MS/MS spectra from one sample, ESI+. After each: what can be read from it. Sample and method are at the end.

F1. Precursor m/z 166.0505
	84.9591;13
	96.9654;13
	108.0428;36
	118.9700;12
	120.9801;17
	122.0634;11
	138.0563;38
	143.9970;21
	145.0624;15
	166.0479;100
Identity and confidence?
Mass differences fit CO to 138.0563. Small ions: 138.0563 C7H8NO2+. Formula: undetermined. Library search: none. Observed at 213 s.

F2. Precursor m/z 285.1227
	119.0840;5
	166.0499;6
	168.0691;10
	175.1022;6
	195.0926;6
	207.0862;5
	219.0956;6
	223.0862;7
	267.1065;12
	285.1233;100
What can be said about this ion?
Best ion formula, uncertain: C16H17N2O3+. This scan alone may not settle the call. Observed at 214 s.

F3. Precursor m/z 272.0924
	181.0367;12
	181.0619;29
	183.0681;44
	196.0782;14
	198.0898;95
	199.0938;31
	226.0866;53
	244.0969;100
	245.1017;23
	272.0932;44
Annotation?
Likely formula C15H13NO4 ([M+H]+, ion C15H14NO4+). Observed at 232 s.

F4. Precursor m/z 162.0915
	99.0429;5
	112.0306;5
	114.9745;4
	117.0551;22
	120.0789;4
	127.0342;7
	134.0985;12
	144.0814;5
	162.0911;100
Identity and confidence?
Likely formula C10H11NO ([M+H]+, ion C10H12NO+). Observed at 231 s.

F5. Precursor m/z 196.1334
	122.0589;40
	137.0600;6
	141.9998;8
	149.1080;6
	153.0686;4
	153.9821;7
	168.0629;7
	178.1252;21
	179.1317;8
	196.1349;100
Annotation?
Ion formula C11H18NO2+; adduct and structure open. Observed at 227 s.

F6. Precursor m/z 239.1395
	108.0476;10
	172.0127;11
	175.1224;28 [C11H15N2+ (CH2O2 + H2O lost)]
	176.1274;18
	193.0559;10
	211.0987;13
	221.0325;11
	221.1277;100 [C12H17N2O2+ (H2O lost)]
	222.1239;17
	239.1396;88 [C12H19N2O3+ (precursor)]
Annotation?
Best ion formula, uncertain: C12H19N2O3+. Observed at 210 s.

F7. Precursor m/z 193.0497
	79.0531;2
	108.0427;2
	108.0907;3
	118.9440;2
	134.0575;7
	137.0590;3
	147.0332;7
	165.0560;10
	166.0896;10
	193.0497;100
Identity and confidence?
Best ion formula, uncertain: C10H9O4+. Observed at 214 s.

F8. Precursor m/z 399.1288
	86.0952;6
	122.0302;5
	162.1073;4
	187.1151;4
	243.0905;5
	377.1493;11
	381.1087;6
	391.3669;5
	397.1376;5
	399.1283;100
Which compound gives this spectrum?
Best ion formula, uncertain: C17H20N4NaO6+. Another ion of the same compound would help confirm this. Observed at 226 s.

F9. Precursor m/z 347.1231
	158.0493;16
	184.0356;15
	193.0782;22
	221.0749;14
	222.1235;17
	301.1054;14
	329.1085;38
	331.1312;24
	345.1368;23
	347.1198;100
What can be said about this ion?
Formula: undetermined. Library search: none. Observed at 212 s.

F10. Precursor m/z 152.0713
	89.0585;2
	106.0716;1
	113.1015;2
	116.0465;3
	120.0278;1
	133.0529;2
	134.0607;25 [C8H8NO+ (H2O lost)]
	135.0683;2
	138.0610;2
	152.0708;100 [C8H10NO2+ (precursor)]
What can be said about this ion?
Likely formula C8H9NO2 ([M+H]+, ion C8H10NO2+). This scan alone may not settle the call. Observed at 222 s.

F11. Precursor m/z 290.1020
	181.0621;18
	183.0704;8
	196.0716;13
	198.0925;100 [C13H12NO+ (C2H4O4 lost)]
	226.0512;8 [C13H8NO3+ (C2H8O2 lost)]
	226.0880;37 [C14H12NO2+ (CH2O2 + H2O lost)]
	244.0969;58 [C14H14NO3+ (CH2O2 lost)]
	245.1031;28
	246.1146;8 [C14H16NO3+ (CO2 lost)]
	288.1774;8
What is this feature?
Best ion formula, uncertain: C15H16NO5+. Another ion of the same compound would help confirm this. Observed at 233 s.

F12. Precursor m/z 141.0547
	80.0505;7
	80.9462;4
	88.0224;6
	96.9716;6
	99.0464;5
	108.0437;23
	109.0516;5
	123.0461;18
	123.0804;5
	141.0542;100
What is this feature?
Best ion formula, uncertain: C7H9O3+. Observed at 208 s.

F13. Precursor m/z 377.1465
	170.0733;1
	172.0885;7
	198.0685;2
	216.0788;3
	243.0884;36
	244.0863;3 [C16H10N3+ (CH11NO6 lost)]
	245.0926;2
	316.0818;1
	359.1348;4 [C17H19N4O5+ (H2O lost)]
	377.1466;100 [C17H21N4O6+ (precursor)]
Annotation?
Likely Riboflavin, Cc1cc2nc3c(=O)[nH]c(=O)nc-3n(CC(O)C(O)C(O)CO)c2cc1C (C17H20N4O6, [M+H]+). Class: Pteridines and derivatives. Observed at 223 s.
Structure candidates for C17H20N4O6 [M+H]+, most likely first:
- Riboflavin, Cc1cc2nc3c(=O)[nH]c(=O)nc-3n(CC(O)C(O)C(O)CO)c2cc1C: 0.78
- other: 0.22

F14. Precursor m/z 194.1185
	120.0815;77 [C8H10N+ (C3H6O2 lost)]
	131.0671;8
	135.0423;14
	148.0180;7
	148.0744;12
	164.9870;12
	167.0891;8
	170.0589;9
	181.0349;9
	194.1197;100 [C11H16NO2+ (precursor)]
What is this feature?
Likely formula C11H15NO2 ([M+H]+, ion C11H16NO2+). Observed at 224 s.

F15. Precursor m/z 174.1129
	86.0965;59 [C5H12N+ (C3H4O3 lost)]
	87.1000;12
	128.1071;66 [C7H14NO+ (CH2O2 lost)]
	129.1112;22
	132.1031;100 [C6H14NO2+ (C2H2O lost)]
	133.1067;14
	146.9994;11
	150.0139;39
	156.1012;19 [C8H14NO2+ (H2O lost)]
	174.1141;80 [C8H16NO3+ (precursor)]
Identity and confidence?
Likely formula C8H15NO3 ([M+H]+, ion C8H16NO3+). This scan alone may not settle the call. Observed at 220 s.
Structure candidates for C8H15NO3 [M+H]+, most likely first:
- N-acetyl-l-leucine, CC(=O)NC(CC(C)C)C(=O)O: 0.47
- N-acetyl-d-norleucine, CCCCC(NC(C)=O)C(=O)O: 0.03
- other: 0.50

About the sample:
Source: Mus musculus
MS platform: Bruker impact HD (Q-TOF)
Preparation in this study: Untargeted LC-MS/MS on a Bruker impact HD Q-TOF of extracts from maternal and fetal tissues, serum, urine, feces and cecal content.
Time: embryonic day 17.5
Material: maternal liver
Data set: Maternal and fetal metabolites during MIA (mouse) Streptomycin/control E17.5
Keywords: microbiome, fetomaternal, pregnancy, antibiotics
